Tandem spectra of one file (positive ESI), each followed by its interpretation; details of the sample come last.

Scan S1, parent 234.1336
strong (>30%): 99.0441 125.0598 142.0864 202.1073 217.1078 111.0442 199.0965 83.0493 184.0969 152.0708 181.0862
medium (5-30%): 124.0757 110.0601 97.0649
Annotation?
[M+H]+ of C10H19NO5; a weak lead is N-(4-hydroxy-2,5-dimethoxy-6-methyloxan-3-yl)acetamide, COC1OC(C)C(OC)C(O)C1NC(C)=O or something close to it. Class: Organooxygen compounds. Estimated probability 0.50. Elutes at 1.4 min.
Assigned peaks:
217.1078 C10H17O5+ (loss of NH3)
202.1073 C9H16NO4+ (loss of CH4O)
199.0965 C10H15O4+ (loss of H2O + NH3)
184.0969 C9H14NO3+ (loss of CH6O2)
181.0862 C10H13O3+ (loss of 2 H2O + NH3)
152.0708 C8H10NO2+ (loss of C2H10O3)
142.0864 C7H12NO2+ (loss of C3H8O3)
125.0598 C7H9O2+
124.0757 C7H10NO+
111.0442 C6H7O2+
110.0601 C6H8NO+
99.0441 C5H7O2+
97.0649 C6H9O+
83.0493 C5H7O+

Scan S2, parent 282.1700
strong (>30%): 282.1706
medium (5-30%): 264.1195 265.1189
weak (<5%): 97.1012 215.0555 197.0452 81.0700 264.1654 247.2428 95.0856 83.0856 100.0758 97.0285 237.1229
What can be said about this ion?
Tentative composition C15H24NO4+. Estimated probability 0.52. Elutes at 1.4 min.
Assigned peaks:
282.1706 precursor
100.0758 C5H10NO+
97.1012 C7H13+
97.0285 C5H5O2+
95.0856 C7H11+
83.0856 C6H11+
81.0700 C6H9+

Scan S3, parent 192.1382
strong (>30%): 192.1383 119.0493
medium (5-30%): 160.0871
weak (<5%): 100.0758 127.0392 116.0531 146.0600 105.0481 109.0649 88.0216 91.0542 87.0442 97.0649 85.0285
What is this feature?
Ion formula C12H18NO+; adduct and structure open. This scan alone may not settle the call. Estimated probability 0.98. Elutes at 1.4 min.
Assigned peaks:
192.1383 precursor
119.0493 C8H7O+ (loss of C4H11N)
100.0758 C5H10NO+ (loss of C7H8)

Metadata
Source given for the study: environmental samples
Acquired on: Q Exactive
Study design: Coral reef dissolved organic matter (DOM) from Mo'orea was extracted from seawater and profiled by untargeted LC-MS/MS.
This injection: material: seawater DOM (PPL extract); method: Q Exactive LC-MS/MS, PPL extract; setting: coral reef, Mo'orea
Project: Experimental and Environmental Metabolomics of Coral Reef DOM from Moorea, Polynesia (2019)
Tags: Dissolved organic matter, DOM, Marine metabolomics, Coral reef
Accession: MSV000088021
